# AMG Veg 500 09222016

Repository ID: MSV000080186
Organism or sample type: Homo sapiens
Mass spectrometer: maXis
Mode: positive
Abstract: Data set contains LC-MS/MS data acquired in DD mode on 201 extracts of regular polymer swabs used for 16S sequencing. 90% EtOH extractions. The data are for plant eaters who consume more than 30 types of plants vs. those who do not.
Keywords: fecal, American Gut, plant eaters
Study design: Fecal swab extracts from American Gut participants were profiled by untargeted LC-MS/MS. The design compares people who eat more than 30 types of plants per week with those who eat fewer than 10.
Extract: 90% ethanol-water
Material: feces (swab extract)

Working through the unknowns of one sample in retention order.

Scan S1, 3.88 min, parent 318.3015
318.3012 100 precursor
256.2635 24 C16H34NO+
88.0750 8 C4H10NO+
257.2687 4
102.0903 3
147.1180 3 C11H15+
300.2892 2 C18H38NO2+
97.0655 2 C6H9O+
95.0823 2
87.0430 1
133.1045 1
127.1081 1
109.0720 1
309.3867 1
117.0695 1
123.1123 1
291.3005 1
132.1019 1 C6H14NO2+
233.1535 1
299.2430 1
189.1726 1
299.3107 1
257.2401 1
230.0809 1
235.0720 1
188.1266 1
212.2377 1
213.2447 1
259.2480 1
113.0608 1
157.0164 1
196.1695 1
316.2966 1
123.0446 1
164.1093 1
304.7603 1
-> Likely formula C18H39NO3 ([M+H]+, ion C18H40NO3+). Estimated probability 0.80.

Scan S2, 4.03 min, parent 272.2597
254.2488 100 C16H32NO+
272.2595 71 precursor
255.2523 13
100.0770 11 C5H10NO+
81.0677 7
86.0597 5 C4H8NO+
151.1466 4
256.2628 3
270.2506 2
230.1093 2
100.1190 2
193.1985 2
118.0865 2
174.9852 2
252.2636 2
104.0729 2
177.1307 2
79.0515 2
109.0992 2
206.1136 2
253.0817 2
95.0848 1
155.9797 1
128.9535 1
191.0008 1
121.9634 1
146.9575 1
-> Tentative composition C16H34NO2+. This scan alone may not settle the call. Estimated probability 0.76.

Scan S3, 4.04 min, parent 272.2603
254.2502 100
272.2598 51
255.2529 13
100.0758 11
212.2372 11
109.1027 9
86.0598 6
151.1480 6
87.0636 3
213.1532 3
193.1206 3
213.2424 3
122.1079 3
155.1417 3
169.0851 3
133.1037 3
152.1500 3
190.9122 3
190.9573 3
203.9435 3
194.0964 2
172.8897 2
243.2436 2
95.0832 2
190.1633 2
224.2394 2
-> Tentative composition C16H34NO2+. This scan alone may not settle the call.

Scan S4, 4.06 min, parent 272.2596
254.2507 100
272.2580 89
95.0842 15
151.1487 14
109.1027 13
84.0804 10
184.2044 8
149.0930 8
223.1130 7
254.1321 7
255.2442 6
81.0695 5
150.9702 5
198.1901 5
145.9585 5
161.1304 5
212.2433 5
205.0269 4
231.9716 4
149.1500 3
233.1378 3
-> The ion is C16H34NO2+. This scan alone may not settle the call.

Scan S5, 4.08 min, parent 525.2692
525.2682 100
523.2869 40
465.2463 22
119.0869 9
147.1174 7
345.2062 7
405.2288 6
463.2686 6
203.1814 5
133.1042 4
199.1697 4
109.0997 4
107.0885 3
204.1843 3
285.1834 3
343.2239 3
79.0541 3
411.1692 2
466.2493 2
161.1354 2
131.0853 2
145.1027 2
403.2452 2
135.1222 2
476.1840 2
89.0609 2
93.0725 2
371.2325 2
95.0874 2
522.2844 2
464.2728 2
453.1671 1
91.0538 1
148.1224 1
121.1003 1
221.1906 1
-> Precursor loses C6H12O6 to 345.2062. Fragments with one fitting formula: 147.1174 C11H15+, 131.0853 C10H11+, 79.0541 C6H7+.

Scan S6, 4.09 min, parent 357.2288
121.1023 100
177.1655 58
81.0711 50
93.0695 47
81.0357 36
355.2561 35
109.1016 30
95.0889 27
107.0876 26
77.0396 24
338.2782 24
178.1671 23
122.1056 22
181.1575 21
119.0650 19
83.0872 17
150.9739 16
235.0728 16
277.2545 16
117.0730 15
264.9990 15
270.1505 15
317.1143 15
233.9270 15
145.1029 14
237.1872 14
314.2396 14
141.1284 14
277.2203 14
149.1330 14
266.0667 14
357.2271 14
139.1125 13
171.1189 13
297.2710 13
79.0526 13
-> Likely formula C19H32O6 ([M+H]+, ion C19H33O6+).

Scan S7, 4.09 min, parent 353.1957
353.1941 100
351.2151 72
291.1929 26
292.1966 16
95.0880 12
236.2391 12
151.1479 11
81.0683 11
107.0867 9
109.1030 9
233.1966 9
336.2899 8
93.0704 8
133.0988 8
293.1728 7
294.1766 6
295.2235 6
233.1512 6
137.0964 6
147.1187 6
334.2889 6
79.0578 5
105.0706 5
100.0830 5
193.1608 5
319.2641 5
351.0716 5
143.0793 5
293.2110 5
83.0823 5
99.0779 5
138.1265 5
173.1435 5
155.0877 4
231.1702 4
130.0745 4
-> Tentative composition C17H30NaO6+. This scan alone may not settle the call.

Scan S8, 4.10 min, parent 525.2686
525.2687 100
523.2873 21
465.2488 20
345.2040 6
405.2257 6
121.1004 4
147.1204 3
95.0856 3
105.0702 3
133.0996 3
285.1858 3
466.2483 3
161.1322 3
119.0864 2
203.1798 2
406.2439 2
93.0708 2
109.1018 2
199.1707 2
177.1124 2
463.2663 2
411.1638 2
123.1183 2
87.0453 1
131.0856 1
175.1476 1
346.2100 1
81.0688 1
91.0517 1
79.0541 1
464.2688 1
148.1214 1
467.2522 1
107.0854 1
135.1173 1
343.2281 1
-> Precursor loses C2H4O2 to 465.2488, C6H12O6 to 345.2040. Fragments with one fitting formula: 161.1322 C12H17+, 135.1173 C10H15+, 131.0856 C10H11+, 119.0864 C9H11+, 109.1018 C8H13+, 107.0854 C8H11+, 105.0702 C8H9+, 95.0856 C7H11+, 79.0541 C6H7+.

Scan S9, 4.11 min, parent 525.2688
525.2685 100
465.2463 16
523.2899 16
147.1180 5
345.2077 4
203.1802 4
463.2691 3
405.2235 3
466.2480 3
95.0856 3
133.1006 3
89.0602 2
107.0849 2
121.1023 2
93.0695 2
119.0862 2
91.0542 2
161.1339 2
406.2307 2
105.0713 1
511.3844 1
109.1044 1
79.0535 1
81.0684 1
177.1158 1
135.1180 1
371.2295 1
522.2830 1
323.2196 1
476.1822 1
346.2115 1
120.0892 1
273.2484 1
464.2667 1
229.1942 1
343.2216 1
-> Precursor loses C2H4O2 to 465.2463. Fragments with one fitting formula: 119.0862 C9H11+, 95.0856 C7H11+, 93.0695 C7H9+, 91.0542 C7H7+, 89.0602 C4H9O2+.

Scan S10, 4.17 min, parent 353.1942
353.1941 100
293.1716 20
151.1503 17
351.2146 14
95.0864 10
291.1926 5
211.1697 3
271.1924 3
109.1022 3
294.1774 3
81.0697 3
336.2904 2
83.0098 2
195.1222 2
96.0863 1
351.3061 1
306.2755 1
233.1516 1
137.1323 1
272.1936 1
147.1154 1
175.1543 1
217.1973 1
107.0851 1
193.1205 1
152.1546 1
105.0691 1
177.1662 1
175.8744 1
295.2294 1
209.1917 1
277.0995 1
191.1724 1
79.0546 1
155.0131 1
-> Tentative composition C17H30NaO6+. This scan alone may not settle the call.

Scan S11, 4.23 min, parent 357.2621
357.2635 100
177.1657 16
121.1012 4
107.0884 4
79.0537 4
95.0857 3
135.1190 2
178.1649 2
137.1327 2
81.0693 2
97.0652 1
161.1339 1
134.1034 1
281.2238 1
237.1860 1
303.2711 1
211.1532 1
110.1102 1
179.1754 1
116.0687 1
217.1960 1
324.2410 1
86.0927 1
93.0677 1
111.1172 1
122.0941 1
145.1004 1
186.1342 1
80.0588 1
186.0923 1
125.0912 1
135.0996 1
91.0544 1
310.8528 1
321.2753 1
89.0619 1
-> Tentative composition C18H38NaO5+. This ion alone may not settle the call.

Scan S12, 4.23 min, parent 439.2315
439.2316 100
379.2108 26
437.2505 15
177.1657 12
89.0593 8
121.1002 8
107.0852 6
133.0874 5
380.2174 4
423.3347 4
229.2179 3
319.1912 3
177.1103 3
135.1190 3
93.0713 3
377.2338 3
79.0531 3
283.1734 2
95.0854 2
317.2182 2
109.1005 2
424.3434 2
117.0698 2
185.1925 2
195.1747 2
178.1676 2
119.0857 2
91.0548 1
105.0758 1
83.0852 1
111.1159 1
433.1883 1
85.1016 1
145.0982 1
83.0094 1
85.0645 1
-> Tentative composition C21H36NaO8+. This scan alone may not settle the call.

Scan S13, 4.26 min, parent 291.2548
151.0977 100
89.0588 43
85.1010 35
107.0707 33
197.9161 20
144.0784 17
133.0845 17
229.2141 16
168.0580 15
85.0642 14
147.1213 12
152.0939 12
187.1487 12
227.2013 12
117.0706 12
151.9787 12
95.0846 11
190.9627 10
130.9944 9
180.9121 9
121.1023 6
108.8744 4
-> The ion is C16H35O4+. This scan alone may not settle the call.

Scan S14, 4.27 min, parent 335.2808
89.0595 100
133.0862 55
195.1239 45 C8H19O5+
335.2796 21 precursor
85.1007 17 C6H13+
107.0714 16 C4H11O3+
177.1113 14
185.1940 11
141.1654 8
163.1093 7
83.0830 7
99.1167 7 C7H15+
196.1260 7
178.1136 6
333.2143 5
229.2171 5 C14H29O2+
278.2614 5
227.2115 4
151.0985 4
159.1175 4
178.0557 4
299.2038 4
135.1041 4
168.1390 3
134.9868 3
164.9981 3
117.0966 3
137.0626 3
251.1259 3
109.0974 3
149.0823 3
131.0838 3
200.1356 3
105.0665 3
159.9796 3
276.2624 3
-> [M+H]+ of C18H38O5; a weak lead is 2-[2-[2-(2-decoxyethoxy)ethoxy]ethoxy]ethanol, CCCCCCCCCCOCCOCCOCCOCCO or something close to it. Likely class: Organooxygen compounds. Estimated probability 0.53.
Structure candidates for C18H38O5 [M+H]+, most likely first: 2-[2-[2-(2-decoxyethoxy)ethoxy]ethoxy]ethanol, CCCCCCCCCCOCCOCCOCCOCCO, p=53%; 2-[2-[2-[2-(3-methylnonoxy)ethoxy]ethoxy]ethoxy]ethanol, CCCCCCC(C)CCOCCOCCOCCOCCO, p=6%; 2-[2-[2-[2-(2-methylnonoxy)ethoxy]ethoxy]ethoxy]ethanol, CCCCCCCC(C)COCCOCCOCCOCCO, p=3%; something else, p=38%

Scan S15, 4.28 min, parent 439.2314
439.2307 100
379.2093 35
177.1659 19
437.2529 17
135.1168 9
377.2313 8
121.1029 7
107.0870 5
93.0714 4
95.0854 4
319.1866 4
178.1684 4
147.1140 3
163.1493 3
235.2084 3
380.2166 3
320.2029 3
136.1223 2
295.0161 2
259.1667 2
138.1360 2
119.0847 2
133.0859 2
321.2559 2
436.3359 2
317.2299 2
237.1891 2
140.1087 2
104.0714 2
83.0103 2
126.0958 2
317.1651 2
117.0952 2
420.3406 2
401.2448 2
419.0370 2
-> Tentative composition C21H36NaO8+. This scan alone may not settle the call.

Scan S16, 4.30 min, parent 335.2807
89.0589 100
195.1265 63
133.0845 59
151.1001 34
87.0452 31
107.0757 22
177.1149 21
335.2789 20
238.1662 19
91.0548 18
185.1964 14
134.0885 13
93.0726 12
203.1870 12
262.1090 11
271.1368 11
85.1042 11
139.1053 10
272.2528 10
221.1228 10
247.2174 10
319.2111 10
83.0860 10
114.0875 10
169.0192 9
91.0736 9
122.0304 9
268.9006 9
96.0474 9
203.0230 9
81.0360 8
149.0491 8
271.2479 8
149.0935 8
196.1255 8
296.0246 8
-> The ion is C18H39O5+. This scan alone may not settle the call. Some main peaks are unassigned, so the spectrum may be mixed.
